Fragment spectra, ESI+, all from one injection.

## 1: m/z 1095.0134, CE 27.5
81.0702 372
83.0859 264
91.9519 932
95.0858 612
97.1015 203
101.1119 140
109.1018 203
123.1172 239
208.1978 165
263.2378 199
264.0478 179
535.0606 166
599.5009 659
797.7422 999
Best ion formula, uncertain: C71H132NO6+. tR 22.6 min.
Peak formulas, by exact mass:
- m/z 81.0702 C6H9+
- m/z 83.0859 C6H11+
- m/z 95.0858 C7H11+
- m/z 97.1015 C7H13+
- m/z 109.1018 C8H13+
- m/z 123.1172 C9H15+
- m/z 263.2378 C18H31O+
- m/z 797.7422 C53H97O4+

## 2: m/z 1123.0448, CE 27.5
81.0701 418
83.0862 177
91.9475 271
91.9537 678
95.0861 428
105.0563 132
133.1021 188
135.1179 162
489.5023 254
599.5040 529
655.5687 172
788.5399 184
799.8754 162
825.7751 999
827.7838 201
Best ion formula, uncertain: C73H136NO6+. tR 22.9 min.
Peak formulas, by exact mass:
- m/z 81.0701 C6H9+
- m/z 83.0862 C6H11+
- m/z 95.0861 C7H11+
- m/z 133.1021 C10H13+
- m/z 135.1179 C10H15+
- m/z 489.5023 C34H65O+
- m/z 655.5687 C43H75O4+
- m/z 825.7751 C55H101O4+
- m/z 827.7838 C55H103O4+

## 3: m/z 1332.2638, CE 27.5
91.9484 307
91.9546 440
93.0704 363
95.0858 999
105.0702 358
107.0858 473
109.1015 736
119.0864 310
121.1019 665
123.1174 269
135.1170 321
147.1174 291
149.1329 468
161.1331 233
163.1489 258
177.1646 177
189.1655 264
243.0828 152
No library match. Formula: undetermined. Low-mass fragments fit 163.1489 C12H19+, 161.1331 C12H17+, 149.1329 C11H17+, 147.1174 C11H15+, 135.1170 C10H15+, 123.1174 C9H15+, 121.1019 C9H13+, 119.0864 C9H11+, 109.1015 C8H13+, 107.0858 C8H11+, 105.0702 C8H9+, 95.0858 C7H11+, 93.0704 C7H9+. tR 22.6 min.

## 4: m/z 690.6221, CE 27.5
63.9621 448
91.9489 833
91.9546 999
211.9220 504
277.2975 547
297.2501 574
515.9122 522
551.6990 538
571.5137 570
Likely inorganic or metal-containing ion. tR 23.2 min.

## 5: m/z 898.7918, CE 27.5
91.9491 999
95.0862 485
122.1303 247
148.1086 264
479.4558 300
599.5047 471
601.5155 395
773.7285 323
Composition C57H104NO6+; not identified further. A better scan would help confirm this. tR 23.1 min.

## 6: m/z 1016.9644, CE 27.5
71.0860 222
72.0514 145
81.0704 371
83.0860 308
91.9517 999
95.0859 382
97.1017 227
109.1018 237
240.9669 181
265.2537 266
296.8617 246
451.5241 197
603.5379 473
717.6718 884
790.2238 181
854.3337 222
Composition C65H126NO6+; not identified further. A better scan would help confirm this. tR 22.5 min.

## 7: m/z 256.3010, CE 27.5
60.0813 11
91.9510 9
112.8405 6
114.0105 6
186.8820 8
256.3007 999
Best ion formula, uncertain: C17H38N+. tR 22.9 min.

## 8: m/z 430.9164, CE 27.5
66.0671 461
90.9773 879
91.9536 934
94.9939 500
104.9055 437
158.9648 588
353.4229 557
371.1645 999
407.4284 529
Reads as salt cluster ion (C6O6F9Na4+). A better scan would help confirm this. tR 23.0 min.

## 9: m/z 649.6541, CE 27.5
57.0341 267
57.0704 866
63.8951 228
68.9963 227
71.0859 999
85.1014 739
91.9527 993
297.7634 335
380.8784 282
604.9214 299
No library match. Formula: undetermined. Low-mass fragments fit 85.1014 C6H13+, 71.0859 C5H11+, 57.0704 C4H9+, 57.0341 C3H5O+. tR 22.9 min.

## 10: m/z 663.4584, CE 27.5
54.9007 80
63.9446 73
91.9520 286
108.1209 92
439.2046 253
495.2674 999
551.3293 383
Likely Tris(2,4-di-tert-butylphenyl)phosphate, CC(C)(C)c1ccc(OP(=O)(Oc2ccc(C(C)(C)C)cc2C(C)(C)C)Oc2ccc(C(C)(C)C)cc2C(C)(C)C)c(C(C)(C)C)c1 or a close isomer (C42H63O4P, [M+H]+). tR 23.0 min.
Chance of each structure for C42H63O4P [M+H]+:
- Tris(2,4-di-tert-butylphenyl)phosphate, CC(C)(C)c1ccc(OP(=O)(Oc2ccc(C(C)(C)C)cc2C(C)(C)C)Oc2ccc(C(C)(C)C)cc2C(C)(C)C)c(C(C)(C)C)c1, p=38%
- tris(3,5-ditert-butylphenyl) phosphate, CC(C)(C)c1cc(OP(=O)(Oc2cc(C(C)(C)C)cc(C(C)(C)C)c2)Oc2cc(C(C)(C)C)cc(C(C)(C)C)c2)cc(C(C)(C)C)c1, p=4%
- something else, p=58%
Peak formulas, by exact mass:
- m/z 439.2046 C26H32O4P+
- m/z 495.2674 C30H40O4P+
- m/z 551.3293 C34H48O4P+

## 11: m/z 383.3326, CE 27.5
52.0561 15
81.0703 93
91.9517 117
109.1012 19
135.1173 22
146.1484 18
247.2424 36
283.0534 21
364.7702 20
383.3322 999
Composition C27H43O+; not identified further. A better scan would help confirm this. tR 22.9 min.

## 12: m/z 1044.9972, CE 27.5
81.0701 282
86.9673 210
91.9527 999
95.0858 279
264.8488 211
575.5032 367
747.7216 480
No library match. Formula: undetermined. Low-mass fragments fit 95.0858 C7H11+, 81.0701 C6H9+. tR 22.9 min.

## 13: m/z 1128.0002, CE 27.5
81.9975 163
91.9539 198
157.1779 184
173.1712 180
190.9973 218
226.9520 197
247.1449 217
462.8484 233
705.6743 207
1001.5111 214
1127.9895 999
Best ion formula, uncertain: C73H132NaO6+. Another ion of the same compound would help confirm this. tR 22.9 min.

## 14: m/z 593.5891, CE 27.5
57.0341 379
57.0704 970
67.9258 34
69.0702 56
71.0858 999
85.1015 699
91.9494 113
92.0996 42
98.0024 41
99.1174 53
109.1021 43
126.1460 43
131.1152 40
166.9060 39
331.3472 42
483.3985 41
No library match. Candidate ion formulas, none certain: C39H77O3+ (score 0.66, explains 68%). The first would be C39H76O3 as [M+H]+. Assuming C39H77O3+: fragment formulas: 109.1021 C8H13+, 99.1174 C7H15+, 85.1015 C6H13+, 71.0858 C5H11+, 69.0702 C5H9+, 57.0704 C4H9+, 57.0341 C3H5O+. tR 22.5 min.

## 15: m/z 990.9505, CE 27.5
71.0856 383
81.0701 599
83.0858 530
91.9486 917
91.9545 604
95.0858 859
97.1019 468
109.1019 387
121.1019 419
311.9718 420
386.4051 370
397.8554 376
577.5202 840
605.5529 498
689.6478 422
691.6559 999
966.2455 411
Composition C63H124NO6+; not identified further. A better scan would help confirm this. tR 22.6 min.
Peak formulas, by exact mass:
- m/z 71.0856 C5H11+
- m/z 81.0701 C6H9+
- m/z 83.0858 C6H11+
- m/z 95.0858 C7H11+
- m/z 97.1019 C7H13+
- m/z 109.1019 C8H13+
- m/z 121.1019 C9H13+
- m/z 577.5202 C37H69O4+
- m/z 605.5529 C39H73O4+
- m/z 689.6478 C45H85O4+

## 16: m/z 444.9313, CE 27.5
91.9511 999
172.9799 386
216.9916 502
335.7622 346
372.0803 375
Likely inorganic or metal-containing ion. tR 22.5 min.

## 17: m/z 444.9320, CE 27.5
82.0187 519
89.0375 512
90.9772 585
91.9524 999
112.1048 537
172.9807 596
Likely inorganic or metal-containing ion. A better scan would help confirm this. tR 23.1 min.

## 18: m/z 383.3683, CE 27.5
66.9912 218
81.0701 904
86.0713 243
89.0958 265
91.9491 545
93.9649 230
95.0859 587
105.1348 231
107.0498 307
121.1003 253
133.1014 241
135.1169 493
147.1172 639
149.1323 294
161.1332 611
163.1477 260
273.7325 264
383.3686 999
Composition C28H47+; not identified further. Likely class: Steroids and steroid derivatives. A better scan would help confirm this. The spectrum may be mixed. tR 22.5 min.
Chance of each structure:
- Campesterol, CC(C)C(C)CCC(C)C1CCC2C3CC=C4CC(O)CCC4(C)C3CCC12C as [M+H-H2O]+, p=10%
- 6alpha-hydroxycampestanol, CC(C)C(C)CCC(C)C1CCC2C3CC(O)C4CC(O)CCC4(C)C3CCC12C as [M+H-2H2O]+, p=5%
- something else, p=85%
Peak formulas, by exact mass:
- m/z 81.0701 C6H9+
- m/z 95.0859 C7H11+
- m/z 133.1014 C10H13+
- m/z 135.1169 C10H15+
- m/z 147.1172 C11H15+
- m/z 149.1323 C11H17+
- m/z 161.1332 C12H17+
- m/z 163.1477 C12H19+
- m/z 383.3686 C28H47+ precursor

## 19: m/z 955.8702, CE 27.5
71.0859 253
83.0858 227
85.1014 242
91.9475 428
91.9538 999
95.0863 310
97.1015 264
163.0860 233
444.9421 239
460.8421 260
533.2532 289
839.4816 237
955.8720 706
Best ion formula, uncertain: C60H116NaO6+. Another ion of the same compound would help confirm this. Some main peaks are unassigned, so the spectrum may be mixed. tR 22.5 min.

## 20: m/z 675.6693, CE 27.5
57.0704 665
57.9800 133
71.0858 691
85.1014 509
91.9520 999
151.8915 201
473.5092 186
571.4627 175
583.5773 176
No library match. Formula: undetermined. Low-mass fragments fit 85.1014 C6H13+, 71.0858 C5H11+, 57.0704 C4H9+. tR 22.8 min.

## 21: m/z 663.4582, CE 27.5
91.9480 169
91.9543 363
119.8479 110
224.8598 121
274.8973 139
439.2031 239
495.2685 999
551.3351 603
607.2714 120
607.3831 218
Composition C42H64O4P+; not identified further. A better scan would help confirm this. Some main peaks are unassigned, so the spectrum may be mixed. tR 22.7 min.

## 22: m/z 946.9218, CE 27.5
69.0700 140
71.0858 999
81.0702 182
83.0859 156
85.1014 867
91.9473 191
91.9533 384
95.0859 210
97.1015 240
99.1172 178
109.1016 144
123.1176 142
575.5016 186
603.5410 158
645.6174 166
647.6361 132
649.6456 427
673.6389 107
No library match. Formula: undetermined. Low-mass fragments fit 123.1176 C9H15+, 109.1016 C8H13+, 99.1172 C7H15+, 97.1015 C7H13+, 95.0859 C7H11+, 85.1014 C6H13+, 83.0859 C6H11+, 81.0702 C6H9+, 71.0858 C5H11+, 69.0700 C5H9+. tR 22.5 min.

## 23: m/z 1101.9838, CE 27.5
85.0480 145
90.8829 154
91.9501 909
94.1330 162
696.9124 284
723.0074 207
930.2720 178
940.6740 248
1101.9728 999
Best ion formula, uncertain: C71H130NaO6+. Another ion of the same compound would help confirm this. Some main peaks are unassigned, so the spectrum may be mixed. tR 22.8 min.

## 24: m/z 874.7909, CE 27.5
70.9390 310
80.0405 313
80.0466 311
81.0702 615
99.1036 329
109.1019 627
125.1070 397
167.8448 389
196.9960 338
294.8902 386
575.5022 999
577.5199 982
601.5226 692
Best ion formula, uncertain: C55H104NO6+. Likely class: Glycerolipids. tR 23.1 min.
Peak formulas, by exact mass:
- m/z 81.0702 C6H9+
- m/z 109.1019 C8H13+
- m/z 575.5022 C37H67O4+
- m/z 577.5199 C37H69O4+
- m/z 601.5226 C39H69O4+

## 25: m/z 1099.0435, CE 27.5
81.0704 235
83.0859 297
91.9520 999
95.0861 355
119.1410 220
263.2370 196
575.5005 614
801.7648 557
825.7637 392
Best ion formula, uncertain: C71H136NO6+. A better scan would help confirm this. tR 23.2 min.
Peak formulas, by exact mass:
- m/z 81.0704 C6H9+
- m/z 83.0859 C6H11+
- m/z 95.0861 C7H11+
- m/z 263.2370 C18H31O+
- m/z 801.7648 C52H99NO4+•
- m/z 825.7637 C54H99NO4+•

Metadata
Organism or sample type: Mus musculus
Instrument: Thermo Q Exactive Orbitrap
Sample: medium: control diet; material: blood plasma; treatment: dimethyl fumarate; diet: ctrl; chromatography: Reversed phase; Thermo Acclaim C30 (150 x 2.1mm,3um); sample source: Plasma
Title: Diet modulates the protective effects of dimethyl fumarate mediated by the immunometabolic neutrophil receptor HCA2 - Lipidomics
